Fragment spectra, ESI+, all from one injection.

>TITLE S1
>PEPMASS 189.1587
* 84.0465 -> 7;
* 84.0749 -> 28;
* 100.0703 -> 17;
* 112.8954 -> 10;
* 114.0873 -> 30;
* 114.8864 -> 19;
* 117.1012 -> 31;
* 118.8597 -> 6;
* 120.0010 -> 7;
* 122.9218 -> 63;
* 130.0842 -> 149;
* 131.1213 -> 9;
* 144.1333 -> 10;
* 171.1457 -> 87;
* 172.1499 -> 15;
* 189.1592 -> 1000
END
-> Tentative composition C9H21N2O2+. tR 0.2 min.

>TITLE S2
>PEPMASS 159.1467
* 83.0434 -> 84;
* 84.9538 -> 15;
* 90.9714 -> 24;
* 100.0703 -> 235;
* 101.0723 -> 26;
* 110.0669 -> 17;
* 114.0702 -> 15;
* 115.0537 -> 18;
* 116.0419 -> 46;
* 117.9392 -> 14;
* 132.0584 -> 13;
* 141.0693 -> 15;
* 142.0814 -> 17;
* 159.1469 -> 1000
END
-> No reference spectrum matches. Formula: undetermined. tR 0.2 min.

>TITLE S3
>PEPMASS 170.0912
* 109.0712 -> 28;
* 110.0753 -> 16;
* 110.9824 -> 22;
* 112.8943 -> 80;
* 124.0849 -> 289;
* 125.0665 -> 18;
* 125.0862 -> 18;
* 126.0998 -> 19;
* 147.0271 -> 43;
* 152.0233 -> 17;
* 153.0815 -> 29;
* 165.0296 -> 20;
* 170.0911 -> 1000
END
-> Ion formula C7H12N3O2+; adduct and structure open. This scan alone may not settle the call. tR 0.2 min.

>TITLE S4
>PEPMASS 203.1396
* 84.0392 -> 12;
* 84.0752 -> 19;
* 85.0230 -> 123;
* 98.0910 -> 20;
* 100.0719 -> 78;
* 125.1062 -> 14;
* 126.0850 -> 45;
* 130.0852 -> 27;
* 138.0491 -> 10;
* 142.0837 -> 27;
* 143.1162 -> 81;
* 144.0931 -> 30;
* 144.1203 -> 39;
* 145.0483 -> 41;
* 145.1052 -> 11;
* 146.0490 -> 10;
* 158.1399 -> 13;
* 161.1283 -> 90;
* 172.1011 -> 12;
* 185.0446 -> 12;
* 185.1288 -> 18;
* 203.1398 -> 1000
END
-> Tentative composition C9H19N2O3+. This scan alone may not settle the call. tR 0.3 min.

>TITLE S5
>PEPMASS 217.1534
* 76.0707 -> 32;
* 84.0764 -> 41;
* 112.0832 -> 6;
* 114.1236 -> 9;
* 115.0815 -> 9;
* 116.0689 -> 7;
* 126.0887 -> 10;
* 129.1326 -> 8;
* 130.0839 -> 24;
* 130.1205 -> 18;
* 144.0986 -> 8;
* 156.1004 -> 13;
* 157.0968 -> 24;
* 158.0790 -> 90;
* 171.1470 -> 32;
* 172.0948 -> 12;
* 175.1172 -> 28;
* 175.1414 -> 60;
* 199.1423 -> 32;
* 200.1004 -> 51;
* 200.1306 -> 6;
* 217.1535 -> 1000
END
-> Tentative composition C10H21N2O3+. The call may need more than this one scan. tR 0.3 min.

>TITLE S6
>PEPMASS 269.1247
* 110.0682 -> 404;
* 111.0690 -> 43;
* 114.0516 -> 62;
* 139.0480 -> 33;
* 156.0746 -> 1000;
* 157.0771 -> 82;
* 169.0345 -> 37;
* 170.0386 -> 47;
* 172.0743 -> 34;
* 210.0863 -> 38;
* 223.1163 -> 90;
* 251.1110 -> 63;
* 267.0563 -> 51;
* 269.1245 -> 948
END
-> Tentative composition C11H17N4O4+. This scan alone may not settle the call. tR 0.3 min.

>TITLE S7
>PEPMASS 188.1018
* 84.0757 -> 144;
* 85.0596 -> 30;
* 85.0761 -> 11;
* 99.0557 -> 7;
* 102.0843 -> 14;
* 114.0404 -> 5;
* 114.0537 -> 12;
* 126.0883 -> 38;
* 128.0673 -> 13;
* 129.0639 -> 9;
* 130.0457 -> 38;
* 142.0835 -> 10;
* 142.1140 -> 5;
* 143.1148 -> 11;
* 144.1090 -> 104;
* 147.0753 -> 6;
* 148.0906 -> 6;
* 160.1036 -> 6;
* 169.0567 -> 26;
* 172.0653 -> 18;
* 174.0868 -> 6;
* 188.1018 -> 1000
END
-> Tentative composition C7H14N3O3+. This ion alone may not settle the call. tR 0.3 min.

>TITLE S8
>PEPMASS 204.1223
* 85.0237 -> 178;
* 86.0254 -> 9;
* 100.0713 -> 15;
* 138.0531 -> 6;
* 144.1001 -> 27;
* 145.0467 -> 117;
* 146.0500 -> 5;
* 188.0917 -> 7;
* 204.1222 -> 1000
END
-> Ion formula C9H18NO4+; adduct and structure open. This scan alone may not settle the call. tR 0.3 min.

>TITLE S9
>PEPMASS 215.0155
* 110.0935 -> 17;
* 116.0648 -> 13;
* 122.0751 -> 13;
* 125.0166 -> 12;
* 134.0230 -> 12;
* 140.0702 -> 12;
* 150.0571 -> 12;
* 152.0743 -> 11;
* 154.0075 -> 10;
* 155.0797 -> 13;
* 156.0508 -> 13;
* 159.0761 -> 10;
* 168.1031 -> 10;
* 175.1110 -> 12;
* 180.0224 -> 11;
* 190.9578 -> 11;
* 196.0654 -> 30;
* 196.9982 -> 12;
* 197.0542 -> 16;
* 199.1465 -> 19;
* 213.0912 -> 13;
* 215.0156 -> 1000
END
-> Ion formula C6H8NaO7+; adduct and structure open. This ion alone may not settle the call. tR 0.3 min.

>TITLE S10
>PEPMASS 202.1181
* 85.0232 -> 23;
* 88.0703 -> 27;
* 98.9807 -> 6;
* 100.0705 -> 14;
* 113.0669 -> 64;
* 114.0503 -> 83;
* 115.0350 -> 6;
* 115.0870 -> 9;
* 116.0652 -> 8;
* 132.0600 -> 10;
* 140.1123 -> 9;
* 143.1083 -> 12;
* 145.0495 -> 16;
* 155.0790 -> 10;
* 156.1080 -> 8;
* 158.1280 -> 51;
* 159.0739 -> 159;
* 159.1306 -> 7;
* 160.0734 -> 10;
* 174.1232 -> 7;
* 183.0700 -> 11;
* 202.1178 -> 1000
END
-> Tentative composition C8H16N3O3+. tR 0.3 min.

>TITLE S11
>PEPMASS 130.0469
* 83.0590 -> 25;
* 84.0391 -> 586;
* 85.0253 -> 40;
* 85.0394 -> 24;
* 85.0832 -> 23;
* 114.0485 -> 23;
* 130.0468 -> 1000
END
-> Ion formula C3H9NNaO3+; adduct and structure open. This scan alone may not settle the call. tR 0.4 min.

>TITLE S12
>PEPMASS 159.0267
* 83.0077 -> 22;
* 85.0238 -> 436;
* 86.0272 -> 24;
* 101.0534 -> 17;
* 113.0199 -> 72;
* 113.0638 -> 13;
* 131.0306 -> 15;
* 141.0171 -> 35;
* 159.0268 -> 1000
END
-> Likely formula C4H8O5 ([M+Na]+, ion C4H8NaO5+). tR 0.4 min.

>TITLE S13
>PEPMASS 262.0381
* 136.0725 -> 293;
* 165.0540 -> 44 [C9H9O3+];
* 182.0800 -> 44 [C9H12NO3+ (piece *Oc1ccc(CC(N)C(=O)O)cc1)];
* 215.1384 -> 55;
* 216.0319 -> 1000 [C8H10NO4S+];
* 217.0336 -> 94;
* 245.0095 -> 40;
* 262.0370 -> 289 [C9H12NO6S+ precursor]
END
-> Likely tyrosine O-sulfate, NC(Cc1ccc(OS(=O)(=O)O)cc1)C(=O)O (C9H11NO6S, [M+H]+). tR 0.4 min.
Ranked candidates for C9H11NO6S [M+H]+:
- tyrosine O-sulfate, NC(Cc1ccc(OS(=O)(=O)O)cc1)C(=O)O 73%
- other 27%

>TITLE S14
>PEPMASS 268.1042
* 136.0596 -> 1000 [C4H10NO4+];
* 137.0426 -> 38;
* 137.0625 -> 173;
* 139.0487 -> 253 [C6H7N2O2+];
* 140.0326 -> 50 [C6H6NO3+];
* 268.1057 -> 429 [C10H14N5O4+ precursor]
END
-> Likely Adenosine, Nc1ncnc2c1ncn2C1OC(CO)C(O)C1O or a close isomer (C10H13N5O4, [M+H]+). tR 0.4 min.
Ranked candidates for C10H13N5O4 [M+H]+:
- Adenosine, Nc1ncnc2c1ncn2C1OC(CO)C(O)C1O 50%
- other 50%

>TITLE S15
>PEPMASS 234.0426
* 137.0567 -> 553;
* 138.0612 -> 47;
* 154.0834 -> 32;
* 217.0158 -> 1000 [C8H9O5S+];
* 218.0166 -> 136;
* 234.0421 -> 439 [C8H12NO5S+ precursor]
END
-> Ion formula C8H12NO5S+; adduct and structure open. This scan alone may not settle the call. tR 0.4 min.

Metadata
Organism or sample type: Homo sapiens
Instrument: maXis
Clinical group: healthy
Material: urine
Title: DrugMetabolism
Keywords: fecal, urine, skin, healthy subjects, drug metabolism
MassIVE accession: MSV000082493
